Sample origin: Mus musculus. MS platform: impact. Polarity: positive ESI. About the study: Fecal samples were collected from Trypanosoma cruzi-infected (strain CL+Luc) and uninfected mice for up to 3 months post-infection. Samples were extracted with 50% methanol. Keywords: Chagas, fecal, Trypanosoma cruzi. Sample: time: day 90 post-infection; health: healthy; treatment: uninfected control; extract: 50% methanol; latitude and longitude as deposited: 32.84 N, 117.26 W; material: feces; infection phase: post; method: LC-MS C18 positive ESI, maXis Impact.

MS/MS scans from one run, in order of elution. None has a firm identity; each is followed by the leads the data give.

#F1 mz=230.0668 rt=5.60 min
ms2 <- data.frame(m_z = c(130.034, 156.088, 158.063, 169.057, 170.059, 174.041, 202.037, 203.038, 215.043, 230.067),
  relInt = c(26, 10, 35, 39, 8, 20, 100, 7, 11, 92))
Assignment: Tentative composition C13H12NOS+. This scan alone may not settle the call.

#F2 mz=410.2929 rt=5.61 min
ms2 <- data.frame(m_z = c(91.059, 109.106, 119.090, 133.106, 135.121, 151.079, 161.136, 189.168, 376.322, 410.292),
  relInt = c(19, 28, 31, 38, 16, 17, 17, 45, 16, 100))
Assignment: Tentative composition C23H40NO5+. This scan alone may not settle the call. Some main peaks are unassigned, so the spectrum may be mixed.

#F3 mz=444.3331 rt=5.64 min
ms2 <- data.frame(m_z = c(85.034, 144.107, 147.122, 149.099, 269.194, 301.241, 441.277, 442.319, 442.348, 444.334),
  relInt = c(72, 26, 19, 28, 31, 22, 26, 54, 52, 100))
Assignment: Tentative composition C24H46NO6+. This ion alone may not settle the call. Some main peaks are unassigned, so the spectrum may be mixed.

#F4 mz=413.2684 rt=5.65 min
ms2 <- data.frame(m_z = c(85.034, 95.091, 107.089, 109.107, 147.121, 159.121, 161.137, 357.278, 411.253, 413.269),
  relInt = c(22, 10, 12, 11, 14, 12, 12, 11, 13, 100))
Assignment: Tentative composition C24H38NaO4+. This scan alone may not settle the call.

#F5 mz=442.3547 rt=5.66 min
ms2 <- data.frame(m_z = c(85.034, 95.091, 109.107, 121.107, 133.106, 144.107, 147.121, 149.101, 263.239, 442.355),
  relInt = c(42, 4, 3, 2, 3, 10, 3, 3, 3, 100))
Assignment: Tentative composition C25H48NO5+.

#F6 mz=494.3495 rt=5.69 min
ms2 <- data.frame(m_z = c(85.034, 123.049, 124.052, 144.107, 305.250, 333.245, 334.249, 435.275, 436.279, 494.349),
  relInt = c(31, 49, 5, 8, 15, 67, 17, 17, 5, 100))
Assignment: Tentative composition C28H48NO6+. This scan alone may not settle the call.

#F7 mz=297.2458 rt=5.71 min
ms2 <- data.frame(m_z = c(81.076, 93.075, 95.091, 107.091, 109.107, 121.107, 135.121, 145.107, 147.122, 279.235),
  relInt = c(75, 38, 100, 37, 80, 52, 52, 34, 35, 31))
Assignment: Tentative composition C18H33O3+. Some main peaks are unassigned, so the spectrum may be mixed.

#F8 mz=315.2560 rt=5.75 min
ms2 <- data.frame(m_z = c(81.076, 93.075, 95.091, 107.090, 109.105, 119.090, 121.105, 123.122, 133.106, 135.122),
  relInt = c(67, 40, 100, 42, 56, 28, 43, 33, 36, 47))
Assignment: Likely formula C18H34O4 ([M+H]+, ion C18H35O4+). Some main peaks are unassigned, so the spectrum may be mixed.

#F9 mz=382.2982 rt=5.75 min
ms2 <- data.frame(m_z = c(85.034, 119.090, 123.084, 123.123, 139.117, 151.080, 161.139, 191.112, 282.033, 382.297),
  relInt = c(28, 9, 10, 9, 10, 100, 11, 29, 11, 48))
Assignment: Tentative composition C22H40NO4+. Some main peaks are unassigned, so the spectrum may be mixed.

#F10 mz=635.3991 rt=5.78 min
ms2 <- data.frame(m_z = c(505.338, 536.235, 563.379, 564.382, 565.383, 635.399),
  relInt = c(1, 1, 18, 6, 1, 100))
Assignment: Likely formula C30H60O12 ([M+Na]+, ion C30H60NaO12+). This ion alone may not settle the call. (p = 0.77)

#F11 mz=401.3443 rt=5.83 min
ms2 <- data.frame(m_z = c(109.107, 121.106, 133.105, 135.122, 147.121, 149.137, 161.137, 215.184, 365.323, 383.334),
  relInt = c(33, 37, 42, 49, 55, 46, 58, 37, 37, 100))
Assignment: Composition C27H45O2+; not identified further. Some main peaks are unassigned, so the spectrum may be mixed.

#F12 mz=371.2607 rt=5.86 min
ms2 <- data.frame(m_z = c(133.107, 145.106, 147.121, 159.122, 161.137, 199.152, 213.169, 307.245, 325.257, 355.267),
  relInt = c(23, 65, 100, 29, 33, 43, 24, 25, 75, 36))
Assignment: Tentative composition C24H35O3+. This scan alone may not settle the call. Some main peaks are unassigned, so the spectrum may be mixed.

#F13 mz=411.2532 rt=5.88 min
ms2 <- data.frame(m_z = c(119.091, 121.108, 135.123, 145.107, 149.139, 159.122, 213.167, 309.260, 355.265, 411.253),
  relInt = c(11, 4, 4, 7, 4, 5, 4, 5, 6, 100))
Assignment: Tentative composition C24H36NaO4+. This scan alone may not settle the call.

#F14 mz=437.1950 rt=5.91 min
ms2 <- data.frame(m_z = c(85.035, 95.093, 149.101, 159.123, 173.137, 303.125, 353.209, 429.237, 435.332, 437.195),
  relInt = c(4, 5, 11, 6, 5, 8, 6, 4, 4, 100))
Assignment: Tentative composition C24H30NaO6+.

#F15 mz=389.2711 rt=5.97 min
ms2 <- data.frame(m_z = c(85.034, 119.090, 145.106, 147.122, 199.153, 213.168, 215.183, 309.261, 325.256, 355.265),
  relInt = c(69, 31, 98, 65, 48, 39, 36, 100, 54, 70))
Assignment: Composition C24H37O4+; not identified further. This scan alone may not settle the call. Some main peaks are unassigned, so the spectrum may be mixed.

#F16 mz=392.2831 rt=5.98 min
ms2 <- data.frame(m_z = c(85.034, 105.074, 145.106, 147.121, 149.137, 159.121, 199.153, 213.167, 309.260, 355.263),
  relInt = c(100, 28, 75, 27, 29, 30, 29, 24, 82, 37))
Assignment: Tentative composition C23H38NO4+. This scan alone may not settle the call. Some main peaks are unassigned, so the spectrum may be mixed.

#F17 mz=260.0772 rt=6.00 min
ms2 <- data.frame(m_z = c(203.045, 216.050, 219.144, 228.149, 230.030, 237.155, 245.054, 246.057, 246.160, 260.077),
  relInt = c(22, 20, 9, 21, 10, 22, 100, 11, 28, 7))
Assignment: Likely formula C14H13NO2S ([M+H]+, ion C14H14NO2S+). (p = 0.81).
Assigned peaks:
- m/z 260.077 C14H14NO2S+ precursor
- m/z 230.030 C12H8NO2S+ loss of C2H6
- m/z 216.050 C12H10NOS+ loss of C2H4O

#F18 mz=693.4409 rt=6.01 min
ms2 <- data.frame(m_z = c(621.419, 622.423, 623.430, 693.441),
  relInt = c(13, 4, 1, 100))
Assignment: Likely formula C33H66O13 ([M+Na]+, ion C33H66NaO13+). This ion alone may not settle the call. (p = 0.88)

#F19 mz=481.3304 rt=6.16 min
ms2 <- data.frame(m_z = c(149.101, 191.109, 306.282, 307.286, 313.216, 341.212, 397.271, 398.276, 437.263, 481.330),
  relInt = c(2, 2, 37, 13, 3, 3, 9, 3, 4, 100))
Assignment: Tentative formulas, best first: C26H45N2O6+ (78% of fragment height).

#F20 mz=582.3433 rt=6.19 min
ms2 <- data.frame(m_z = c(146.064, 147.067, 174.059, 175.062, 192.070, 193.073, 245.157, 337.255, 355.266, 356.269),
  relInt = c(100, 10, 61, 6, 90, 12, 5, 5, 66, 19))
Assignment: Composition C34H48NO7+; not identified further. This scan alone may not settle the call.

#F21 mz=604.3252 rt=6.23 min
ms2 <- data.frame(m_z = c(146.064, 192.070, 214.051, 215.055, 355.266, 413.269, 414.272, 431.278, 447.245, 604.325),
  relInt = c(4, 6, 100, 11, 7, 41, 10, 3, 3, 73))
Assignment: Tentative composition C34H47NNaO7+. (p = 0.64).
Structure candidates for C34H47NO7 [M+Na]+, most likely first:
- CC(CCC(=O)O)C1CCC2C3C(O)CC4CC(OC(=O)CC5C(=O)Nc6ccccc65)CCC4(C)C3CC(O)C12C (in silico) (23%)
- none of these (77%)
Assigned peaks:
- m/z 604.325 C34H47NNaO7+ precursor
- m/z 214.051 C12H8NO3+

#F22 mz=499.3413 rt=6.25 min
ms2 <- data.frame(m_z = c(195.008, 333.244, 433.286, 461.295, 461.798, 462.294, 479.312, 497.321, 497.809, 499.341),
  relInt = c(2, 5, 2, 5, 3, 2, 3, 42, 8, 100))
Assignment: Tentative formulas, best first: C26H47N2O7+ (62% of fragment height).

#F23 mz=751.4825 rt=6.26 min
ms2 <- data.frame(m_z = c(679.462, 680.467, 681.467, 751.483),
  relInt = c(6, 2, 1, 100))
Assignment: Tentative composition C36H72NaO14+. This ion alone may not settle the call. (p = 0.74)

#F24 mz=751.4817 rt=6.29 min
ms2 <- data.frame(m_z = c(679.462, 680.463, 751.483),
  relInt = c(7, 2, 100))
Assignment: Tentative composition C36H72NaO14+. This ion alone may not settle the call. (p = 0.78)

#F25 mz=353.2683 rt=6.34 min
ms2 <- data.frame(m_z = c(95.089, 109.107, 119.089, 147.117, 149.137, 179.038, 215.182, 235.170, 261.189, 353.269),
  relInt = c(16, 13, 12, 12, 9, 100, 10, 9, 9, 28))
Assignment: Tentative composition C21H37O4+. This scan alone may not settle the call. Some main peaks are unassigned, so the spectrum may be mixed.

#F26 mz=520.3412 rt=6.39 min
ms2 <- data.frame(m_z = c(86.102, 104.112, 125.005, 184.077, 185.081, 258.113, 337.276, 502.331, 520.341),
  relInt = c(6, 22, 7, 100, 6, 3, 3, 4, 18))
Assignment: Likely formula C26H50NO7P ([M+H]+, ion C26H51NO7P+). Class: Glycerophospholipids. (p = 0.98).
Assigned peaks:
- m/z 520.341 C26H51NO7P+ precursor
- m/z 184.077 C12H10NO+

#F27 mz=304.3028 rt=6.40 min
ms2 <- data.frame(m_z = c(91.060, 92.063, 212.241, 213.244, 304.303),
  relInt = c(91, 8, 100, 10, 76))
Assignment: Composition C21H38N+; not identified further. This scan alone may not settle the call. Some main peaks are unassigned, so the spectrum may be mixed.

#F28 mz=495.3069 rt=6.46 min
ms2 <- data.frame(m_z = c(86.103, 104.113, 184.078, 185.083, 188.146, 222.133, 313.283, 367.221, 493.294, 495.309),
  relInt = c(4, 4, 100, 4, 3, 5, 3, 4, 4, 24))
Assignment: Tentative composition C29H40N3O4+. The selected precursor is its M+1 isotope peak. (p = 0.63)

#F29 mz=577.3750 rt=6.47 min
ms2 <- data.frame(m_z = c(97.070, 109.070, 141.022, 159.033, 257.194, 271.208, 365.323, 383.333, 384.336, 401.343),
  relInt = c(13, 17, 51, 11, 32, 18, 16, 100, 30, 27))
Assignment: Likely formula C33H52O8 ([M+H]+, ion C33H53O8+). Class: Steroids and steroid derivatives. (p = 0.87).
Assigned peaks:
- m/z 401.343 C27H45O2+
- m/z 383.333 C27H43O+
- m/z 365.323 C27H41+
- m/z 271.208 C19H27O+
- m/z 257.194 C18H25O+

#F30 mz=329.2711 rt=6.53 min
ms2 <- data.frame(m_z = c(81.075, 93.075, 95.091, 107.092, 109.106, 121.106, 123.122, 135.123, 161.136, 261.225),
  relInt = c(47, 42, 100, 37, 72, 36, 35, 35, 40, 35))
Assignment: Composition C19H37O4+; not identified further. Some main peaks are unassigned, so the spectrum may be mixed.
